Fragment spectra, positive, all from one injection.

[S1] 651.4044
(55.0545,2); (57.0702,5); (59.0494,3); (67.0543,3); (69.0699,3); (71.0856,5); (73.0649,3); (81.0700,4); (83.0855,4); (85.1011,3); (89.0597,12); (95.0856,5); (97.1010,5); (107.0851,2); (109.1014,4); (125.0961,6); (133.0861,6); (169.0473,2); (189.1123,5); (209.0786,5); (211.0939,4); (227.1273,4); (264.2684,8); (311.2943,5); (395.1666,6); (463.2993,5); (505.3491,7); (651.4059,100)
Peaks explained: 505.3491 C28H50NaO6+, 125.0961 C8H13O+. Ion C34H60NaO10+, likely [M+Na]+ of C34H60O10; structure open. Retention time: 8.7 min.

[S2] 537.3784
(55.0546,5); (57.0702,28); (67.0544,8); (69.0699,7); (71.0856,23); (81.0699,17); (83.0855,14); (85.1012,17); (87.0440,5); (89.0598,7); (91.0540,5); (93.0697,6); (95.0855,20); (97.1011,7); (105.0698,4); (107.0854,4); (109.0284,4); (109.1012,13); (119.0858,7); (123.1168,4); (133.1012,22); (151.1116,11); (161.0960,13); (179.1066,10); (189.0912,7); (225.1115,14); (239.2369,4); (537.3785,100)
Ion formula probably C29H54NaO7+. A better scan would help confirm this. Retention time: 8.6 min.

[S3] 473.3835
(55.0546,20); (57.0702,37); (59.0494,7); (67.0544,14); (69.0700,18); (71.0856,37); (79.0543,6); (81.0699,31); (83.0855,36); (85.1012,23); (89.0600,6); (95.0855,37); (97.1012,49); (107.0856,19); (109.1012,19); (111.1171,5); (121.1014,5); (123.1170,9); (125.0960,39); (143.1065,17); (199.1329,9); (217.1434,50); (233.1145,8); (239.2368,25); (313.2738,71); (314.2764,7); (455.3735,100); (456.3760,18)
Mass differences fit H2O to 455.3735. Peaks explained: 455.3735 C27H51O5+, 313.2738 C19H37O3+, 217.1434 C11H21O4+, 125.0960 C8H13O+, 97.1012 C7H13+, 71.0856 C5H11+. Ion formula probably C27H53O6+. Retention time: 8.7 min.

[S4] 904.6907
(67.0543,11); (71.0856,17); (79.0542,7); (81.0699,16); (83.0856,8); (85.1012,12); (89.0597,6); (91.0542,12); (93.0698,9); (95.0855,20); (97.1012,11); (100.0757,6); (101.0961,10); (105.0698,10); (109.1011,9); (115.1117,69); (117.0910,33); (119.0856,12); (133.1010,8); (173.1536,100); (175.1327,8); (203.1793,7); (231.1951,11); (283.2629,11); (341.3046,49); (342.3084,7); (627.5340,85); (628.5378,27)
Ion C46H98NO15+, likely [M+NH4]+ of C46H94O15; structure open. A better scan would help confirm this. Retention time: 8.6 min.
Ranked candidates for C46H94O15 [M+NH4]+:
- CCCCCCCCCCCCCCCCCCOCCOCCOCCOCCOCCOCCOCCOCCOCCOCCOCCOCCOCCOCCO, p=40%
- other, p=60%

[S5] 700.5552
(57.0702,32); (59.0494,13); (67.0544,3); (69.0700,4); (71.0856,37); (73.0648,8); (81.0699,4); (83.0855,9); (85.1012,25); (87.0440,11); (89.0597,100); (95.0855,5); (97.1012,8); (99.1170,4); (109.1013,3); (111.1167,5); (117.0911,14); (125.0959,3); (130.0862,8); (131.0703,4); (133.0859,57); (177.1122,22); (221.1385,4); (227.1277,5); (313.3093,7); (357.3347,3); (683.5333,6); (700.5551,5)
Assigned ions: 133.0859 C6H13O3+, 89.0597 C4H9O2+, 71.0856 C5H11+. Tentatively CCCCCCCCCCCCCCCCOCCOCCOCCOCCOCCOCCOCCOCCOCCOCCO or a related isomer (C36H74O11, [M+NH4]+). Retention time: 8.7 min.
Ranked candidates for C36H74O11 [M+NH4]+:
- CCCCCCCCCCCCCCCCOCCOCCOCCOCCOCCOCCOCCOCCOCCOCCO, p=40%
- other, p=60%

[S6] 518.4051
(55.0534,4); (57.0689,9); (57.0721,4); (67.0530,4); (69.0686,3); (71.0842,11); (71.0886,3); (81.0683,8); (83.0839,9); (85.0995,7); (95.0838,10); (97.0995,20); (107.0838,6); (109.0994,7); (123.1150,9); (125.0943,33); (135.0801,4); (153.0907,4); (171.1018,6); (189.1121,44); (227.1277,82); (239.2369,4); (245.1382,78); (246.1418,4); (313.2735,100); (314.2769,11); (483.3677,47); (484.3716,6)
Mass differences fit H2O + NH3 to 483.3677. Ion formula probably C28H56NO7+. Retention time: 8.5 min.

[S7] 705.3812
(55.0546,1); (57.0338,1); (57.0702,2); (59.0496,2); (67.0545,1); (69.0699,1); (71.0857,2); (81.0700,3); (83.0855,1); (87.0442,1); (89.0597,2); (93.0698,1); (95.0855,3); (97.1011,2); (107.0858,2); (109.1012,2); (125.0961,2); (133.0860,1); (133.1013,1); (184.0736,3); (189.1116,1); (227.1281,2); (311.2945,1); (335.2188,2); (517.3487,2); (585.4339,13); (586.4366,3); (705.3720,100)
Low-mass fragments fit 125.0961 C8H13O+, 109.1012 C8H13+, 97.1011 C7H13+, 95.0855 C7H11+, 89.0597 C4H9O2+, 81.0700 C6H9+, 59.0496 C3H7O+, 57.0702 C4H9+. Formula candidates: C34H61N2O9S2+, score 0.22. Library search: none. Retention time: 8.4 min.

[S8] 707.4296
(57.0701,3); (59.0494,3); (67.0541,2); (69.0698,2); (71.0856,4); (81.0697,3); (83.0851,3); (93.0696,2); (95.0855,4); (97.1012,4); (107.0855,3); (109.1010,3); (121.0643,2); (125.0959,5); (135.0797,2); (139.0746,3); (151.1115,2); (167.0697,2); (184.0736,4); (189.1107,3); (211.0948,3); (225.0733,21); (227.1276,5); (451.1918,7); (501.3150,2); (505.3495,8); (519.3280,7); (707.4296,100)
Low-mass fragments fit 125.0959 C8H13O+, 107.0855 C8H11+, 97.1012 C7H13+, 95.0855 C7H11+, 81.0697 C6H9+, 71.0856 C5H11+, 59.0494 C3H7O+, 57.0701 C4H9+. Formula: undetermined. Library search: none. Retention time: 8.6 min.

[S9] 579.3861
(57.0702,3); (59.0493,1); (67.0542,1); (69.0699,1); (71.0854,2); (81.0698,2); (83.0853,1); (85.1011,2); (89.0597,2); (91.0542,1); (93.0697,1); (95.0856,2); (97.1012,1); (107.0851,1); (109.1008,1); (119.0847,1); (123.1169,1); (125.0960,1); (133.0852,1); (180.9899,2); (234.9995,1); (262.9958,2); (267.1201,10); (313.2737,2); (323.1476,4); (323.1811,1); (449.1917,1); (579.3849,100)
Main product ions: 323.1476 C15H24NaO6+, 267.1201 C12H20NaO5+. Ion formula probably C31H56NaO8+. Retention time: 8.6 min.

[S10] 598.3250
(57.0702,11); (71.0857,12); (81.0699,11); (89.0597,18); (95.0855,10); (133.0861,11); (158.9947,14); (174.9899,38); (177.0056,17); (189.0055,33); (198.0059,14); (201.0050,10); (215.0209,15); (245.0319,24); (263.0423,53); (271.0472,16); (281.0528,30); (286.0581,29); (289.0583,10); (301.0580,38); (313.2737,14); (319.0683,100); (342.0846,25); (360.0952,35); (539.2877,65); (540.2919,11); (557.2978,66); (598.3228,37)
Low-mass fragments fit 133.0861 C6H13O3+, 95.0855 C7H11+, 89.0597 C4H9O2+, 81.0699 C6H9+, 71.0857 C5H11+, 57.0702 C4H9+. Formula: undetermined. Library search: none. Retention time: 8.6 min.

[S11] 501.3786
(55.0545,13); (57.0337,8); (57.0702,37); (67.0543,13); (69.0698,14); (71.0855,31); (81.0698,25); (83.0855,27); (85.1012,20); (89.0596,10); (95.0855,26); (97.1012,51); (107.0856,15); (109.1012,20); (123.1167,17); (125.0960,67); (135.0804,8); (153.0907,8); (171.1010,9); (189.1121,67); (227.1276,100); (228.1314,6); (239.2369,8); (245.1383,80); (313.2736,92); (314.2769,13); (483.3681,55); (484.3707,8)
Mass differences fit H2O to 483.3681. Fragment formulas: 313.2736 C19H37O3+, 245.1383 C12H21O5+, 227.1276 C12H19O4+. Ion formula probably C28H53O7+. Retention time: 8.5 min.

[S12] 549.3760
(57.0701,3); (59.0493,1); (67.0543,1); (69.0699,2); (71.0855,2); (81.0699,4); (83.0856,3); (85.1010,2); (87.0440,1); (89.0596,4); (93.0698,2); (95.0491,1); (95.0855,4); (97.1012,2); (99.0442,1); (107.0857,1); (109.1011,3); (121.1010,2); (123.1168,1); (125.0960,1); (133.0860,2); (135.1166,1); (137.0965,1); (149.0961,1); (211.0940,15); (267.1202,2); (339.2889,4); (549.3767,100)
Peaks explained: 211.0940 C9H16NaO4+, 81.0699 C6H9+. Ion formula probably C30H54NaO7+. Retention time: 8.6 min.

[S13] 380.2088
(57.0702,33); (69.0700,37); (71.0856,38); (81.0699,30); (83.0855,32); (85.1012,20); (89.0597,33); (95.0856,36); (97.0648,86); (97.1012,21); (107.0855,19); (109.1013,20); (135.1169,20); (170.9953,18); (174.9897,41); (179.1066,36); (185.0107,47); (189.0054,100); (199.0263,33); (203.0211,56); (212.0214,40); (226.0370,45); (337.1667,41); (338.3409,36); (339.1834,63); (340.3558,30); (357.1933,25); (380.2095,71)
Low-mass fragments fit 97.0648 C6H9O+, 95.0856 C7H11+, 89.0597 C4H9O2+, 83.0855 C6H11+, 81.0699 C6H9+, 71.0856 C5H11+, 69.0700 C5H9+, 57.0702 C4H9+. Formula candidates: C17H34NO6S+, score 0.19. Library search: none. Retention time: 8.5 min.

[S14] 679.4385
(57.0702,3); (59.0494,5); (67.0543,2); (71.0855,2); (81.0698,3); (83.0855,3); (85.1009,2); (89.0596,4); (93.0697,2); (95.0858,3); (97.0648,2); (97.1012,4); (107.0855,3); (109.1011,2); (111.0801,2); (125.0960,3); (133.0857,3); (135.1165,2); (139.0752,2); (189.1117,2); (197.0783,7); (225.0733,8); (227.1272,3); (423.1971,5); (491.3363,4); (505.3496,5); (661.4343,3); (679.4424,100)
Main product ions: 505.3496 C28H50NaO6+, 225.0733 C9H14NaO5+, 197.0783 C8H14NaO4+, 59.0494 C3H7O+. Ion formula probably C36H64NaO10+. Retention time: 8.7 min.

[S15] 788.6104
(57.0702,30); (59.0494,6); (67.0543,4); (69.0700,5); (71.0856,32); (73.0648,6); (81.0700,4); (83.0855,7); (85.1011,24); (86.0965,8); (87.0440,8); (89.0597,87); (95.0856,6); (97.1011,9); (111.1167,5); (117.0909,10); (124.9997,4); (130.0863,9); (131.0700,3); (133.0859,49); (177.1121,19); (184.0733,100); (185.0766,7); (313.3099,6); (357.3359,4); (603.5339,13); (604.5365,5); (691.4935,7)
Low-mass fragments fit 133.0859 C6H13O3+, 130.0863 C6H12NO2+, 117.0909 C6H13O2+, 97.1011 C7H13+, 89.0597 C4H9O2+, 85.1011 C6H13+, 71.0856 C5H11+, 57.0702 C4H9+. Formula: undetermined. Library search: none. Retention time: 8.6 min.

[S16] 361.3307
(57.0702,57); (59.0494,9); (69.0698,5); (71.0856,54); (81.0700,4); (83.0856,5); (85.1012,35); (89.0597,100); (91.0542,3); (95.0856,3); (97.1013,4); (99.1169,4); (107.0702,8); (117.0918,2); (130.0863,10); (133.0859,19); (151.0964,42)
Peaks explained: 151.0964 C6H15O4+, 85.1012 C6H13+, 71.0856 C5H11+, 57.0702 C4H9+. Tentatively 2-[2-(2-pentadecoxyethoxy)ethoxy]ethanol, CCCCCCCCCCCCCCCOCCOCCOCCO or a related isomer (C21H44O4, [M+H]+). Class: Organooxygen compounds. Retention time: 8.5 min.
Ranked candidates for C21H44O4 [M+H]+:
- 2-[2-(2-pentadecoxyethoxy)ethoxy]ethanol, CCCCCCCCCCCCCCCOCCOCCOCCO, p=67%
- other, p=33%

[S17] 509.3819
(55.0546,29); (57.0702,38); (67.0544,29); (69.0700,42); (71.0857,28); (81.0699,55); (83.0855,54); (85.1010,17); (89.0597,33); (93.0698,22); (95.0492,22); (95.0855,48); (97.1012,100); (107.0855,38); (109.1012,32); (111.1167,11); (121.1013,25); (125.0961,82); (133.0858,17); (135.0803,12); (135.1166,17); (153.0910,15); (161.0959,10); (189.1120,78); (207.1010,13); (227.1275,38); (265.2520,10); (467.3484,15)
Formula candidates: C30H53O6+, score 0.53. If right, neutral C30H52O6, [M+H]+. Under C30H53O6+: peaks explained: 189.1120 C9H17O4+, 125.0961 C8H13O+, 97.1012 C7H13+, 95.0855 C7H11+, 83.0855 C6H11+, 81.0699 C6H9+. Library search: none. Retention time: 8.6 min.

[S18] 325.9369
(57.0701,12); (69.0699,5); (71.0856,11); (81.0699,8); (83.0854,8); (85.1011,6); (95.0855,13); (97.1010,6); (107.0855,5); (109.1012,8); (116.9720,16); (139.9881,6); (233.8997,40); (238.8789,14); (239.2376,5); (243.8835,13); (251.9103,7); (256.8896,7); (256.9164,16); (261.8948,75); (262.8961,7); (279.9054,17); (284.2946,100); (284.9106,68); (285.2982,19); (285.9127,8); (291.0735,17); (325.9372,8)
Likely inorganic or metal-containing ion. Retention time: 8.7 min.

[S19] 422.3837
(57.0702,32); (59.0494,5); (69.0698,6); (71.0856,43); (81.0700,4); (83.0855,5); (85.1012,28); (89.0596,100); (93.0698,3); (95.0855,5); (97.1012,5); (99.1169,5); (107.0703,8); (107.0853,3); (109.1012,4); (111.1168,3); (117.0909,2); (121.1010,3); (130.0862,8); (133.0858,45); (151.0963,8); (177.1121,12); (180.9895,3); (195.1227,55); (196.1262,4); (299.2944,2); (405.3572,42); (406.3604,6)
Mass differences fit NH3 to 405.3572. Fragments: 405.3572 C23H49O5+, 195.1227 C8H19O5+, 71.0856 C5H11+. Tentatively 2-[2-[2-(2-pentadecoxyethoxy)ethoxy]ethoxy]ethanol, CCCCCCCCCCCCCCCOCCOCCOCCOCCO or a related isomer (C23H48O5, [M+NH4]+). Retention time: 8.5 min.
Ranked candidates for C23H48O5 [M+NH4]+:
- 2-[2-[2-(2-pentadecoxyethoxy)ethoxy]ethoxy]ethanol, CCCCCCCCCCCCCCCOCCOCCOCCOCCO, p=70%
- other, p=30%

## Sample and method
Source given for the study: built environment
Instrument: Q Exactive
Sample metadata: extract: 50% ethanol; setting: office building; method: C18 positive ESI Q Exactive Plus; material: linoleum surface swab; surface location: elevatorFloor
Project: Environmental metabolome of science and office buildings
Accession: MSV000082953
